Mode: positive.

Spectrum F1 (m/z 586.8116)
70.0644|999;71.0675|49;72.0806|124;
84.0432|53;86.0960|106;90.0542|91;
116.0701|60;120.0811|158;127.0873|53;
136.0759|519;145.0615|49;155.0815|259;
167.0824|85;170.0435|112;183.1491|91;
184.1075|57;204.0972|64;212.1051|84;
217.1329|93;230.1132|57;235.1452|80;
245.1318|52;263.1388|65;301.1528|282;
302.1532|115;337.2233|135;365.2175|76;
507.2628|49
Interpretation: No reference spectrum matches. No formula scored well. Small ions: 136.0759 C8H10NO+, 127.0873 C6H11N2O+, 120.0811 C8H10N+, 116.0701 C5H10NO2+, 86.0960 C5H12N+, 72.0806 C4H10N+. Possible markers: 136.0759 (tyrosine immonium), 120.0811 (phenylalanine immonium). RT = 9.7 min

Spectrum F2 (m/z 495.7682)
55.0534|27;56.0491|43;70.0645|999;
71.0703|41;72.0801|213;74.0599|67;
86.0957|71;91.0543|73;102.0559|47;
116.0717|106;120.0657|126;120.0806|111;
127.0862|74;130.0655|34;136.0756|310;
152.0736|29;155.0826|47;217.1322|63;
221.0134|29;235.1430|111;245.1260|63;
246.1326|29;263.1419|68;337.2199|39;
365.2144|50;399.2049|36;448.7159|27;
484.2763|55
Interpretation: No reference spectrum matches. No formula scored well. Small ions: 120.0806 C8H10N+, 120.0657 C4H10NO3+, 91.0543 C7H7+, 74.0599 C3H8NO+, 72.0801 C4H10N+, 70.0645 C4H8N+. Possible markers: 70.0645 (proline immonium). RT = 9.7 min

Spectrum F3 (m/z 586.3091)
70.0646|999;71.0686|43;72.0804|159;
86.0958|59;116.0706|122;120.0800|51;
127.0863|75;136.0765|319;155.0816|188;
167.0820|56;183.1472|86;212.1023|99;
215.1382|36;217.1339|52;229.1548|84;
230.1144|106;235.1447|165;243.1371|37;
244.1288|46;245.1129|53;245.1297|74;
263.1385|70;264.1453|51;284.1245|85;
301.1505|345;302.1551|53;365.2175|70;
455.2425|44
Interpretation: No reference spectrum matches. Ranked ion formulas (unconfirmed): C26H44N5O10+, score 0.09. Small ions: 167.0820 C8H11N2O2+, 155.0816 C7H11N2O2+, 136.0765 C8H10NO+, 116.0706 C5H10NO2+, 86.0958 C5H12N+, 72.0804 C4H10N+, 70.0646 C4H8N+. Possible markers: 136.0765 (tyrosine immonium), 70.0646 (proline immonium). RT = 9.7 min

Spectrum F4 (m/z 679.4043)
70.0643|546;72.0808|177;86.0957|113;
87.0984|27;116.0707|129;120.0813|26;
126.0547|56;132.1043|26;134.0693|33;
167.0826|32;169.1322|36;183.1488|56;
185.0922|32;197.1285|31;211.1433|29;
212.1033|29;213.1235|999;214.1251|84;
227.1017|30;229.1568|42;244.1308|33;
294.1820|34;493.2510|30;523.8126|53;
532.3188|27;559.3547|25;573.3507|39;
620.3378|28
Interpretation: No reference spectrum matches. No formula scored well. Small ions: 116.0707 C5H10NO2+, 72.0808 C4H10N+. RT = 9.7 min

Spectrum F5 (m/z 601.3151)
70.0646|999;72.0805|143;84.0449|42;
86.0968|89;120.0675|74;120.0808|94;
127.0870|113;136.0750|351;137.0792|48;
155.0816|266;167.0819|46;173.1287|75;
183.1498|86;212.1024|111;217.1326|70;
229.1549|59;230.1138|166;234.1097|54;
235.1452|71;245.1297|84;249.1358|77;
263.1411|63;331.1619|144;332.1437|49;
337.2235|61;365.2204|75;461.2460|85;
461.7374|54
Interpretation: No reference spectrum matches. No formula scored well. Small ions: 173.1287 C8H17N2O2+, 155.0816 C7H11N2O2+, 127.0870 C6H11N2O+, 120.0808 C8H10N+, 86.0968 C5H12N+, 72.0805 C4H10N+, 70.0646 C4H8N+. Possible markers: 70.0646 (proline immonium). RT = 9.6 min

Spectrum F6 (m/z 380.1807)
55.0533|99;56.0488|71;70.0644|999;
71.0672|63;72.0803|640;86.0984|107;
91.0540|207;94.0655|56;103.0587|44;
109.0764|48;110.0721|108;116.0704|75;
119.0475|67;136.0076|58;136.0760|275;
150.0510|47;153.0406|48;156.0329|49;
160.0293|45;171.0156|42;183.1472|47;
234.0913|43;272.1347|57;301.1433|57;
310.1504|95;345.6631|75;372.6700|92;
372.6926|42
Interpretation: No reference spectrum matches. No formula scored well. Small ions: 136.0760 C8H10NO+, 116.0704 C5H10NO2+, 94.0655 C6H8N+, 91.0540 C7H7+, 72.0803 C4H10N+, 56.0488 C3H6N+. Possible markers: 136.0760 (tyrosine immonium), 91.0540 (benzyl or tropylium). RT = 9.6 min

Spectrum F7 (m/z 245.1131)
70.0646|999 (C4H8N+);82.0274|123;96.0441|73 (C5H6NO+);
115.0540|140 (C9H7+);130.0483|168;131.0495|168 (C9H7O+);
154.0727|51;159.0578|185;159.0695|107;
167.1063|73;242.0841|146;245.1140|118 (C10H17N2O5+ (precursor))
Interpretation: Likely formula C10H16N2O5 ([M+H]+, ion C10H17N2O5+). This scan alone may not settle the call. (p = 0.72). RT = 9.6 min.
Ranked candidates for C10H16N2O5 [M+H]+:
Prolylglutamic acid, O=C(O)CCC(NC(=O)C1CCCN1)C(=O)O, p=0.23
CC(O)C(NC(=O)C1CCCN1C=O)C(=O)O (in silico), p=0.03
not listed, p=0.74

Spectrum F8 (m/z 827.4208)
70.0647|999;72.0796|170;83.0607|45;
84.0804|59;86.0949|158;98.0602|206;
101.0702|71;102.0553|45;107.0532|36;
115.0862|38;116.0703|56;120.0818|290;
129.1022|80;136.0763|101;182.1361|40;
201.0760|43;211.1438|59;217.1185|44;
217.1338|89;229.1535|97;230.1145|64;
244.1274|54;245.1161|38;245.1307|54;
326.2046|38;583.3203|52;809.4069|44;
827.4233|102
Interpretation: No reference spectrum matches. No formula scored well. Small ions: 136.0763 C8H10NO+, 129.1022 C6H13N2O+, 116.0703 C5H10NO2+, 98.0602 C5H8NO+, 84.0804 C5H10N+, 70.0647 C4H8N+. Possible markers: 70.0647 (proline immonium). RT = 9.6 min

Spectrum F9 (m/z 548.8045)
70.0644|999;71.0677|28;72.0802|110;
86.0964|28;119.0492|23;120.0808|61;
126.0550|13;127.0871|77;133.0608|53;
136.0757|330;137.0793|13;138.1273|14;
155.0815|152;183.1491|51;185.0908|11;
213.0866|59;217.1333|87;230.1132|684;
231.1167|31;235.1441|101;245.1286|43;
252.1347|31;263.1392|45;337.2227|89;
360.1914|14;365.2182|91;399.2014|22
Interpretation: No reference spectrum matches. No formula scored well. Small ions: 136.0757 C8H10NO+, 127.0871 C6H11N2O+, 120.0808 C8H10N+, 72.0802 C4H10N+, 70.0644 C4H8N+. Possible markers: 136.0757 (tyrosine immonium), 70.0644 (proline immonium). RT = 9.6 min

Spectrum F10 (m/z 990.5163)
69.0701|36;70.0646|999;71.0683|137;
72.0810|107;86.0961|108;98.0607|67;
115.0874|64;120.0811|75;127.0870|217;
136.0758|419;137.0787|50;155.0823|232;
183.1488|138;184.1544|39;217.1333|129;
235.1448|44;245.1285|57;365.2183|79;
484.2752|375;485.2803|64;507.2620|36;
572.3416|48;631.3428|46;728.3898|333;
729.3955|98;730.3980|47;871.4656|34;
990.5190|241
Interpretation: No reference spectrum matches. No formula scored well. Small ions: 136.0758 C8H10NO+, 127.0870 C6H11N2O+, 120.0811 C8H10N+, 115.0874 C5H11N2O+, 98.0607 C5H8NO+, 86.0961 C5H12N+, 72.0810 C4H10N+, 70.0646 C4H8N+. Possible markers: 136.0758 (tyrosine immonium), 70.0646 (proline immonium). RT = 9.7 min

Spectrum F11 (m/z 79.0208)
45.9863|70;46.9681|15;46.9942|131 (CH3S+);
48.4155|12;48.9734|46 (HOS+);51.4740|37;
60.9938|35;61.0101|55 (C2H5S+);62.0185|111;
62.5995|16;62.9886|77;63.9972|999;
64.9671|24;64.9975|31;79.0207|459 (C2H7OS+ (precursor))
Interpretation: [M+H]+ of C2H6OS; best candidate, uncertain: Dimethyl sulfoxide, C[S+](C)[O-]. This spectrum alone may not be enough to confirm it. (p = 0.59). RT = 9.7 min.
Ranked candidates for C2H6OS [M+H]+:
Dimethyl sulfoxide, C[S+](C)[O-], p=0.59
not listed, p=0.41

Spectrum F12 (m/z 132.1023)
57.0444|105;69.0693|159 (C5H9+);71.0721|59;
86.0962|999 (C5H12N+);86.9566|33;87.1001|50;
88.0138|122;99.1069|72;104.0075|89;
118.9862|41
Interpretation: [M+H]+ of C6H13NO2; probably Isoleucine, CCC(C)C(N)C(=O)O or a near isomer. Likely class: Carboxylic acids and derivatives. This scan alone may not settle the call. (p = 0.77). RT = 9.7 min.
Ranked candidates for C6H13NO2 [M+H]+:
Isoleucine, CCC(C)C(N)C(=O)O, p=0.77
not listed, p=0.23

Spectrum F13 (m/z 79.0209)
46.9934|170;48.9734|24;61.0102|175 (C2H5S+);
62.0183|88;62.9886|59;63.9972|999;
64.9963|49;79.0208|403 (C2H7OS+ (precursor))
Interpretation: [M+H]+ of C2H6OS, probably Dimethyl sulfoxide, C[S+](C)[O-]. (p = 0.78). RT = 9.6 min.
Ranked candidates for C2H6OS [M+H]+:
Dimethyl sulfoxide, C[S+](C)[O-], p=0.78
not listed, p=0.22

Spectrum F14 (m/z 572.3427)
55.0531|27;70.0646|999 (C4H8N+);71.0676|80;
72.0804|171 (C4H10N+);86.0965|59 (C5H12N+);98.0606|131 (C5H8NO+);
110.0707|30;116.0723|25;120.0812|164 (C8H10N+);
121.0839|46;126.0563|56;136.0744|22;
169.1338|298 (C9H17N2O+);170.1365|37;197.1283|358 (C10H17N2O2+);
198.1328|30;211.1438|26;217.1352|55;
229.1553|31;245.1287|68 (C14H17N2O2+);294.1813|26;
328.2234|38;376.2237|71 (C20H30N3O4+);441.7101|25;
473.2745|353 (C25H37N4O5+);474.2781|139;526.7592|30;
572.3395|66 (C30H46N5O6+ (precursor))
Interpretation: Tentatively CC(C)CC(NC(=O)C(Cc1ccccc1)NC(=O)C1CCCN1C(=O)C1CCCN1C(=O)C(N)C(C)C)C(=O)O or a related isomer (C30H45N5O6, [M+H]+). Likely class: Polypeptides. (p = 0.58). RT = 9.6 min.
Ranked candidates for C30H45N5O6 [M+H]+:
CC(C)CC(NC(=O)C(Cc1ccccc1)NC(=O)C1CCCN1C(=O)C1CCCN1C(=O)C(N)C(C)C)C(=O)O, p=0.58
not listed, p=0.42

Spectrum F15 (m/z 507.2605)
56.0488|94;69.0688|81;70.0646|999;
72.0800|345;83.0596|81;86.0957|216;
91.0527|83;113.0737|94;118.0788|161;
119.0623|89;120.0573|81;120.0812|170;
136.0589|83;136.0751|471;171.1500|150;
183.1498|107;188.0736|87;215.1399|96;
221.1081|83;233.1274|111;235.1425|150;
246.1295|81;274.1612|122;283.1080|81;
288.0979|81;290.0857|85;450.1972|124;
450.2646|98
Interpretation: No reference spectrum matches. No formula scored well. Small ions: 171.1500 C9H19N2O+, 120.0812 C8H10N+, 70.0646 C4H8N+, 56.0488 C3H6N+. Possible markers: 120.0812 (phenylalanine immonium), 70.0646 (proline immonium). RT = 9.6 min

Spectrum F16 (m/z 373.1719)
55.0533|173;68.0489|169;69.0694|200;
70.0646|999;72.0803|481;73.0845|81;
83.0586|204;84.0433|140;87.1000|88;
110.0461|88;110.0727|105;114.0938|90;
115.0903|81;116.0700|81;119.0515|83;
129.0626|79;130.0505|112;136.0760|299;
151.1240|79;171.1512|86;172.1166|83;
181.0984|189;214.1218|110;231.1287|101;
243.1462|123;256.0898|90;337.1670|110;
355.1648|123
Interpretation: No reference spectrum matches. No formula scored well. Small ions: 136.0760 C8H10NO+, 130.0505 C5H8NO3+, 116.0700 C5H10NO2+, 72.0803 C4H10N+, 70.0646 C4H8N+, 69.0694 C5H9+, 68.0489 C4H6N+. Possible markers: 136.0760 (tyrosine immonium), 70.0646 (proline immonium). RT = 9.6 min

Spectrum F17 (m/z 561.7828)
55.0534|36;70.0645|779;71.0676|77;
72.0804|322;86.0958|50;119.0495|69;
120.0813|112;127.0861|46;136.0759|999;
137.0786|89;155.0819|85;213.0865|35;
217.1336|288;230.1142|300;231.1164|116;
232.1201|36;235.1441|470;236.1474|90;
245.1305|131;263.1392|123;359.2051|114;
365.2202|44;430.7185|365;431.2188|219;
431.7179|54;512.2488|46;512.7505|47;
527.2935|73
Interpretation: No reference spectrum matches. No formula scored well. Small ions: 155.0819 C7H11N2O2+, 136.0759 C8H10NO+, 120.0813 C8H10N+, 86.0958 C5H12N+, 72.0804 C4H10N+, 70.0645 C4H8N+. Possible markers: 136.0759 (tyrosine immonium), 70.0645 (proline immonium). RT = 9.6 min

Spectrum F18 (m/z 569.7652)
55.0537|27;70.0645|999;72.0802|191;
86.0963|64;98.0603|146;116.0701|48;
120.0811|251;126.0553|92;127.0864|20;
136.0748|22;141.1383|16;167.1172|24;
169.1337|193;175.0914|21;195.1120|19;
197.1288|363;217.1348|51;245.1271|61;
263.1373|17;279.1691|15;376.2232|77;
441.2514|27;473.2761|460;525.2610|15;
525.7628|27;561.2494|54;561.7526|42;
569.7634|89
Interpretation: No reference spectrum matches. No formula scored well. Small ions: 169.1337 C9H17N2O+, 126.0553 C6H8NO2+, 120.0811 C8H10N+, 98.0603 C5H8NO+, 86.0963 C5H12N+, 72.0802 C4H10N+, 70.0645 C4H8N+. Possible markers: 120.0811 (phenylalanine immonium), 70.0645 (proline immonium). RT = 9.7 min

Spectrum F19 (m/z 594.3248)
70.0643|663 (C4H8N+);72.0792|171;74.0592|45;
84.0442|95 (C4H6NO+);86.0962|117 (C5H12N+);116.0715|108 (C5H10NO2+);
120.0848|27;136.0756|75 (C8H10NO+);137.0789|35;
138.0536|96;141.1031|33 (C7H13N2O+);147.0766|73 (C5H11N2O3+);
155.0809|46 (C7H11N2O2+);186.1241|99 (C8H16N3O2+);187.1267|32;
191.1186|30 (C11H15N2O+);214.1222|37 (C14H16NO+);215.1412|31 (C13H20NaO+);
230.1148|69;236.1097|34;237.1198|42 (C7H17N4O5+);
244.1300|44;251.1500|42;334.1742|42 (C15H25N3NaO4+);
481.2412|135 (C24H34N4NaO5+);482.2475|35;486.7820|28;
594.3253|999 (C30H45N5NaO6+ (precursor))
Interpretation: Ion formula probably C30H45N5NaO6+. Another ion of the same compound would help confirm this. (p = 0.66). RT = 9.7 min

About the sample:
Organism or sample type: Pseudomonas aeruginosa
Acquired on: timsTOF Pro
Study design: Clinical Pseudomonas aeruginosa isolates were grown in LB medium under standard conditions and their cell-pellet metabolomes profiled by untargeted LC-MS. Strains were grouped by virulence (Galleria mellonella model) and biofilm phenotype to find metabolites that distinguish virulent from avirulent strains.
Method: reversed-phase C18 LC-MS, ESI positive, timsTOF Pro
Strain: isolate ESP058
Extract: methanol
Medium: LB medium
Material: bacterial cell pellet
Time: grown to OD600 about 2
Title: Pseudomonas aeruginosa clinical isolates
Keywords: Pseudomonas aeruginosa
MassIVE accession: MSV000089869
